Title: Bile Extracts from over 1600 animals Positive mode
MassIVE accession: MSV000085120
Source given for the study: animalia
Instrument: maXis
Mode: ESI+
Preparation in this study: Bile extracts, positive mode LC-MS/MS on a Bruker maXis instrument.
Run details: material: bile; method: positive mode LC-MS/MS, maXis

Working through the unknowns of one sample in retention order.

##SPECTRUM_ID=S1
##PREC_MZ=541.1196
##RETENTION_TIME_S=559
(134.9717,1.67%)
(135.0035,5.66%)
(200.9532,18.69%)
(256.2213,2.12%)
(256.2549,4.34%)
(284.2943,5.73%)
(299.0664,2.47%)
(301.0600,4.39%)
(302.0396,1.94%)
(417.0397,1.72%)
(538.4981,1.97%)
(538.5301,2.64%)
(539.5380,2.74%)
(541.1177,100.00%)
Reads as siloxane background ion. A better scan would help confirm this. (p = 0.92)

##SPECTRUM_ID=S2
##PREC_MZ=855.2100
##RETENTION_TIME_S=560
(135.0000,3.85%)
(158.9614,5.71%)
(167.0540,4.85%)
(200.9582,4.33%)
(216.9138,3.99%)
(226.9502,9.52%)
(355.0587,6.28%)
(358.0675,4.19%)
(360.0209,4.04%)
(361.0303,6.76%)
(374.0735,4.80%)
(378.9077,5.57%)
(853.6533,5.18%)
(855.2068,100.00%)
Tentative composition C42H40NaO18+. A better scan would help confirm this.

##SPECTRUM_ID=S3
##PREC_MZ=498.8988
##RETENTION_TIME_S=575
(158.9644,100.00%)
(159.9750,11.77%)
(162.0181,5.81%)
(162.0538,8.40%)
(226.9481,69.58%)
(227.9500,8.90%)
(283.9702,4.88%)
Reads as inorganic or metal-containing ion. (p = 0.80)

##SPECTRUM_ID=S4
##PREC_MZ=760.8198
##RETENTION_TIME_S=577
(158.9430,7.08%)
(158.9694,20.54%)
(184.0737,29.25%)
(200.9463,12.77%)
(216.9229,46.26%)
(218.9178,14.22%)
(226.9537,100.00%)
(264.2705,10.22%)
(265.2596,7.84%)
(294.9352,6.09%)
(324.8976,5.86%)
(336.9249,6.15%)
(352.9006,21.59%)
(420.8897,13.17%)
Probably not a sample metabolite as such: salt cluster ion, C10H10O20ClNa12+. (p = 0.53)

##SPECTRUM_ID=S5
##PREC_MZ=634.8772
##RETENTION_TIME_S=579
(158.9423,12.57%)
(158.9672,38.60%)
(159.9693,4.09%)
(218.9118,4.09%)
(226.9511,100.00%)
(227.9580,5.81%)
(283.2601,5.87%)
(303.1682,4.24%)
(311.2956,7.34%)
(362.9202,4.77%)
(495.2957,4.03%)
Reads as inorganic or metal-containing ion. (p = 0.80)

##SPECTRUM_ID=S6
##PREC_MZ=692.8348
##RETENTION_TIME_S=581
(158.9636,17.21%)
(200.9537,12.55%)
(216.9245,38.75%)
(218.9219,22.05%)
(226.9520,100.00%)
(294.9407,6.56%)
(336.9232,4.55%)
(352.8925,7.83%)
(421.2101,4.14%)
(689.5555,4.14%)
Reads as inorganic or metal-containing ion. (p = 0.80)

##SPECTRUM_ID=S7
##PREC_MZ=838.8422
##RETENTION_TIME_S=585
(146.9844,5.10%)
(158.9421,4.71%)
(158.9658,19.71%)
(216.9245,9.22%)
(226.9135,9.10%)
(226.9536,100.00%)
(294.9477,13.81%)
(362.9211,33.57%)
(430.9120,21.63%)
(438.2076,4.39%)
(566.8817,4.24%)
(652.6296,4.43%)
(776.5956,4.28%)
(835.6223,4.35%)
Probably not a sample metabolite as such: salt cluster ion, C12H12O24Na13+. (p = 0.71)

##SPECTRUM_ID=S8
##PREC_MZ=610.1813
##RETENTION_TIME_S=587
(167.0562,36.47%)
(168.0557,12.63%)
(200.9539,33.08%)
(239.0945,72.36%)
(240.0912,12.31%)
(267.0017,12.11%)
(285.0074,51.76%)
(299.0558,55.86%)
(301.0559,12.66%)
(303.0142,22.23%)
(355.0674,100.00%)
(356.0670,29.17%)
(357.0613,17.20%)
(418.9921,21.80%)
Reads as siloxane background ion. A better scan would help confirm this. (p = 0.93)

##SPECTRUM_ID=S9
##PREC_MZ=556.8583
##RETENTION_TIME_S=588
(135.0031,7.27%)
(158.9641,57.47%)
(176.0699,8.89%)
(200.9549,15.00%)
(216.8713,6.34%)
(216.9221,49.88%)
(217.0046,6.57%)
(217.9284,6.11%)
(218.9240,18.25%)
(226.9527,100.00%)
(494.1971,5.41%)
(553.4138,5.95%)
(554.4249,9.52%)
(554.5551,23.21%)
Reads as inorganic or metal-containing ion. (p = 0.80)

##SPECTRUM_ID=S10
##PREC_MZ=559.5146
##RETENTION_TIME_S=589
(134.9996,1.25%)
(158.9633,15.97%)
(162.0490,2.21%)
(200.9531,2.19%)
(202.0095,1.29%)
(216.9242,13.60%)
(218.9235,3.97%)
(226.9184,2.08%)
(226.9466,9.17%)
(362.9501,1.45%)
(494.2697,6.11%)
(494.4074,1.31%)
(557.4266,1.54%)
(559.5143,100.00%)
Reads as inorganic or metal-containing ion. (p = 0.80)

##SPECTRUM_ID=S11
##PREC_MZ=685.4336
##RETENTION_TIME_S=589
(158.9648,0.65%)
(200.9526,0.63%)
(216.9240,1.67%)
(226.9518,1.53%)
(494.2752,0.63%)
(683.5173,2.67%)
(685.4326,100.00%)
The ion is C42H63NaO4P+. This ion alone may not settle the call.

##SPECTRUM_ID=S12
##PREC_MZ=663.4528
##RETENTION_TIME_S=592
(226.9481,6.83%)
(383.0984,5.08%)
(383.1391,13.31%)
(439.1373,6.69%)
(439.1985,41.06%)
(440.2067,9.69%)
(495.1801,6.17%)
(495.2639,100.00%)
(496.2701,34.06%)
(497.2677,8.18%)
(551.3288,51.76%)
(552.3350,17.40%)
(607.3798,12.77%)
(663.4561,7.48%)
Likely Tris(2,4-di-tert-butylphenyl)phosphate, CC(C)(C)c1ccc(OP(=O)(Oc2ccc(C(C)(C)C)cc2C(C)(C)C)Oc2ccc(C(C)(C)C)cc2C(C)(C)C)c(C(C)(C)C)c1 (C42H63O4P, [M+H]+). Likely class: Organic phosphoric acids and derivatives. (p = 0.82).
Assigned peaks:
- 383.1391: C22H24O4P+
- 495.2639: C30H40O4P+
- 551.3288: C34H48O4P+
- 663.4561: C42H64O4P+ (precursor)
Ranked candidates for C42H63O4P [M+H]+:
- Tris(2,4-di-tert-butylphenyl)phosphate, CC(C)(C)c1ccc(OP(=O)(Oc2ccc(C(C)(C)C)cc2C(C)(C)C)Oc2ccc(C(C)(C)C)cc2C(C)(C)C)c(C(C)(C)C)c1 (82%)
- not listed (18%)

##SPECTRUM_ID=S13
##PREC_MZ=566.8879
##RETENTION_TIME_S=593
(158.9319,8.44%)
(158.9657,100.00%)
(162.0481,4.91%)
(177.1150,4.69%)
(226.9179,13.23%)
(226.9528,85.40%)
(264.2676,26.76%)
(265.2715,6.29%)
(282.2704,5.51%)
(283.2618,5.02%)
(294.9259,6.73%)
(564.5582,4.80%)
Probably not a sample metabolite as such: salt cluster ion, C8H8O16Na9+. (p = 0.57)

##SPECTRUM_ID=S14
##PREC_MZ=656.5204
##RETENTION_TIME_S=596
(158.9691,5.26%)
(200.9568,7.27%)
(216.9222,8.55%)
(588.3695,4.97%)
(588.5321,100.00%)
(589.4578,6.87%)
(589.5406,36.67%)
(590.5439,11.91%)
Reads as inorganic or metal-containing ion. (p = 0.80)

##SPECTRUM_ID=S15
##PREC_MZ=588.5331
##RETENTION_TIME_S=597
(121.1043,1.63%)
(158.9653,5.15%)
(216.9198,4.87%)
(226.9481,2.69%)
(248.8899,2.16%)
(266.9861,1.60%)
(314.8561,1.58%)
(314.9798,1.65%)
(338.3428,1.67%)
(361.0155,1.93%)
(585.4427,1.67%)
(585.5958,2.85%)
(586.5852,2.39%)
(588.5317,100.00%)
The ion is C36H71NNaO3+. This ion alone may not settle the call.
